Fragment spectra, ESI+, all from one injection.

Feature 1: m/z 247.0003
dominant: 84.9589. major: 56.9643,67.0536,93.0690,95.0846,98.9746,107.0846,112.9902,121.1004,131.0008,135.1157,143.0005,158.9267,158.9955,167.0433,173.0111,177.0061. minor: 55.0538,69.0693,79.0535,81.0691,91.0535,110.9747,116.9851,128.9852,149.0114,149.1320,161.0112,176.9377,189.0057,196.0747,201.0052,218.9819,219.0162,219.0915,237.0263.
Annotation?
Losses from the precursor: SO3 to 167.0433. Small ions: 91.0535 C7H7+, 79.0535 C6H7+, 67.0536 C5H7+, 55.0538 C4H7+. Observed at 650 s.

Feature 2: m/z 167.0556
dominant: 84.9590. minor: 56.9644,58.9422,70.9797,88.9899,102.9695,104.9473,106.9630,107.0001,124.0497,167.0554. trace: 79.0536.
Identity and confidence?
Tentative composition C6H7N4O2+. A better scan would help confirm this. Some main peaks are unassigned, so the spectrum may be mixed. Observed at 672 s.

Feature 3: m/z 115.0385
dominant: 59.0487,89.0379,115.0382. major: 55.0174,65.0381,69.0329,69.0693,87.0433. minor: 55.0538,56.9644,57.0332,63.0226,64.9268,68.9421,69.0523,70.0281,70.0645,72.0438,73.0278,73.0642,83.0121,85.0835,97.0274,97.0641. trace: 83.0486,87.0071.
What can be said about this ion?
Losses from the precursor: CO to 87.0433, CH4O to 83.0121, CH2O2 to 69.0329, C2H4O2 to 55.0174. Small ions: 97.0274 C5H5O2+, 87.0433 C4H7O2+, 87.0071 C3H3O3+, 83.0486 C5H7O+, 83.0121 C4H3O2+, 73.0278 C3H5O2+, 70.0281 C3H4NO+, 69.0329 C4H5O+, 65.0381 C5H5+, 63.0226 C5H3+, 59.0487 C3H7O+, 57.0332 C3H5O+, 55.0538 C4H7+, 55.0174 C3H3O+. Observed at 632 s.

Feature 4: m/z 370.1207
dominant: 221.1065 [C15H13N2+ (C4H7NO3S lost)]. major: 322.1539,370.1209 [precursor]. minor: 84.0803 [C5H10N+],247.1219 [C17H15N2+ (C2H5NO3S lost)],269.0736. trace: 324.1154.
What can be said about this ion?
Likely formula C19H19N3O3S ([M+H]+, ion C19H20N3O3S+). Class: Benzothiazepines. (p = 0.88). Observed at 671 s.
Candidates for C19H19N3O3S [M+H]+, with the chance of each: O=C(O)CN1CCN(C2=Nc3ccccc3[S+]([O-])c3ccccc32)CC1 (in silico), p=0.17; not listed, p=0.83

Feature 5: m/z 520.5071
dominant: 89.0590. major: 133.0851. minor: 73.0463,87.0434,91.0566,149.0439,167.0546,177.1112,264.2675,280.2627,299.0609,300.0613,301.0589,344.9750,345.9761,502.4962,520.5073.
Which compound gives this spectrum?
Tentative composition C34H66NO2+. Some main peaks are unassigned, so the spectrum may be mixed. Observed at 640 s.

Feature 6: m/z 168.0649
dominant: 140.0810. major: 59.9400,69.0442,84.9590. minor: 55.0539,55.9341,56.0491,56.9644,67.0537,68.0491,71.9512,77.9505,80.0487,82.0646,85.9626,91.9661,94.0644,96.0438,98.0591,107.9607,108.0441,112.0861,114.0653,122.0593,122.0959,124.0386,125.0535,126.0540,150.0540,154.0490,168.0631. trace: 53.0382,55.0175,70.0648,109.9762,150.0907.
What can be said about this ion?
Tentative composition C8H10NO3+. Some main peaks are unassigned, so the spectrum may be mixed. Observed at 637 s.

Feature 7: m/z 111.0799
dominant: 55.0538 [C4H7+ (C3H4O lost)],111.0796 [precursor]. major: 55.0174 [C3H3O+ (C4H8 lost)],82.0519,83.0597,93.0691 [C7H9+ (H2O lost)]. minor: 53.0381 [C4H5+ (C3H6O lost)],56.0491,56.9643,65.0380 [C5H5+ (C2H6O lost)],67.0538 [C5H7+ (C2H4O lost)],69.0329 [C4H5O+ (C3H6 lost)],77.0379 [C6H5+ (CH6O lost)],83.0485 [C5H7O+ (C2H4 lost)],83.0849 [C6H11+ (CO lost)],91.0535,95.0484 [C6H7O+ (CH4 lost)],105.0439. trace: 57.0332 [C3H5O+ (C4H6 lost)],81.0440,81.0692 [C6H9+ (CH2O lost)].
What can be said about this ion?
Likely formula C7H10O ([M+H]+, ion C7H11O+). (p = 0.82). Observed at 675 s.

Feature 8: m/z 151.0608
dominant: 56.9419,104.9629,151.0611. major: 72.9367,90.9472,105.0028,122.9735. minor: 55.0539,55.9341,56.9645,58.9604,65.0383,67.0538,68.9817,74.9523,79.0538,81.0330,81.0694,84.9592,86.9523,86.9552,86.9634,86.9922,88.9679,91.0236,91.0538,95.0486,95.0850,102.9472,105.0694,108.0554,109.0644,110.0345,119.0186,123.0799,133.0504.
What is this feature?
Tentative composition C6H7N4O+. This spectrum alone may not be enough to confirm it. Some main peaks are unassigned, so the spectrum may be mixed. Observed at 649 s.

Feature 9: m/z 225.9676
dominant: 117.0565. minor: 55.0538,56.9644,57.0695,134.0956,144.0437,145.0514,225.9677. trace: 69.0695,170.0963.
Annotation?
No annotation. Observed at 624 s.

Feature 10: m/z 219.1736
dominant: 219.1735 [precursor]. major: 203.1422 [C14H19O+ (CH4 lost)]. minor: 55.0538 [C4H7+ (C11H16O lost)],56.9642,67.0537 [C5H7+ (C10H16O lost)],69.0694 [C5H9+ (C10H14O lost)],79.0535 [C6H7+ (C9H16O lost)],81.0691 [C6H9+ (C9H14O lost)],84.9589,93.0691 [C7H9+ (C8H14O lost)],95.0482 [C6H7O+ (C9H16 lost)],95.0848 [C7H11+ (C8H12O lost)],105.0690 [C8H9+ (C7H14O lost)],107.0847 [C8H11+ (C7H12O lost)],119.0846 [C9H11+ (C6H12O lost)],121.1003 [C9H13+ (C6H10O lost)],131.0844 [C10H11+ (C5H12O lost)],133.1004 [C10H13+ (C5H10O lost)],135.1162 [C10H15+ (C5H8O lost)],161.1325,175.0009. trace: 57.0694 [C4H9+ (C11H14O lost)],91.0539 [C7H7+ (C8H16O lost)],98.9752,109.1008 [C8H13+ (C7H10O lost)],141.0019,143.0843,147.1157 [C11H15+ (C4H8O lost)],149.1313 [C11H17+ (C4H6O lost)],158.9959,159.1165 [C12H15+ (C3H8O lost)],161.0961,163.1470 [C12H19+ (C3H4O lost)],173.0102,201.1284,205.0112.
What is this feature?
Composition C15H23O+; not identified further. A better scan would help confirm this. (p = 0.98). Observed at 625 s.
Candidates for C15H24O2 [M+H-H2O]+, with the chance of each: 3,5-Di-tert-butyl-4-hydroxybenzyl alcohol, CC(C)(C)c1cc(CO)cc(C(C)(C)C)c1O, p=0.43; not listed, p=0.57

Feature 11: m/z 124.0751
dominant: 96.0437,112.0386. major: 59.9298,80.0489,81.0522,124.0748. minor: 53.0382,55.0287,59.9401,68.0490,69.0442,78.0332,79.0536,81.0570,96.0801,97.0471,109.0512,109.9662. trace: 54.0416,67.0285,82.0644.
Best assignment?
Likely formula C7H9NO ([M+H]+, ion C7H10NO+). Observed at 639 s.

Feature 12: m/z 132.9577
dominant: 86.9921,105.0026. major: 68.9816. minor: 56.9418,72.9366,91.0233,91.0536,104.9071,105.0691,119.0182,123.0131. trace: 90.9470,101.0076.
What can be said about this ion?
Unassigned. Observed at 647 s.

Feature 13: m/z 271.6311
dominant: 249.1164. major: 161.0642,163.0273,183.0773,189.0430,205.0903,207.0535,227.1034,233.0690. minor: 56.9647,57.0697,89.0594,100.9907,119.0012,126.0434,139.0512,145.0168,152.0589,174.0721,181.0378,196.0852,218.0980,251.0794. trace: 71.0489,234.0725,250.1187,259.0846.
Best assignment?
Small ions: 57.0697 C4H9+. Observed at 642 s.

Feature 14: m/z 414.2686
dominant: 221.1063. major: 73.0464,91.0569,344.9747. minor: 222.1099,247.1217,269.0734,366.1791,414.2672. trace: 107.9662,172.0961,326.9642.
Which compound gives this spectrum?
Tentative composition C24H38NaO4+. What was isolated is the M+1 isotope of that ion. Observed at 655 s.

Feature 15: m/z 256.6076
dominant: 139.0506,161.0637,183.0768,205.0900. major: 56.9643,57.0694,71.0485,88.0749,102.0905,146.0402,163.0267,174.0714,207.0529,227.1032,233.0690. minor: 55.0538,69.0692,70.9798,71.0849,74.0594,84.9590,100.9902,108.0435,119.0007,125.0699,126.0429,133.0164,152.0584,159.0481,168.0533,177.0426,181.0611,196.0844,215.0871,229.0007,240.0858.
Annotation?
Small ions: 55.0538 C4H7+. Observed at 618 s.

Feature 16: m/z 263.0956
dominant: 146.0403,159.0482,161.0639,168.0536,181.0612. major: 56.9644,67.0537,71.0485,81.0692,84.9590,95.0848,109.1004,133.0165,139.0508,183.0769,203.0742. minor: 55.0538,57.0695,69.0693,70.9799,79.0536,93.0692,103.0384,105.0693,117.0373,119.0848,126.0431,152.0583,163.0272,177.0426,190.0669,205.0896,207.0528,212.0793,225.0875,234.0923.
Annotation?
Losses from the precursor: C2H4O2 to 203.0742, C6H10O4 to 117.0373. Small ions: 119.0848 C9H11+, 109.1004 C8H13+, 105.0693 C8H9+, 103.0384 C4H7O3+, 95.0848 C7H11+, 93.0692 C7H9+, 81.0692 C6H9+, 79.0536 C6H7+, 71.0485 C4H7O+, 69.0693 C5H9+, 67.0537 C5H7+, 57.0695 C4H9+, 55.0538 C4H7+. Observed at 618 s.

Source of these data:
Source: Homo sapiens
MS platform: Orbitrap Fusion Lumos
Study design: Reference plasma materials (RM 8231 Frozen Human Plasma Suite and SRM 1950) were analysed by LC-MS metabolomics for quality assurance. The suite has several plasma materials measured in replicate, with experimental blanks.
Group: suite 2 material C
Material: plasma (NIST RM 8231 suite)
Method: C18 HSS T3, positive mode
Extract: cold ethanol protein precipitation
Project: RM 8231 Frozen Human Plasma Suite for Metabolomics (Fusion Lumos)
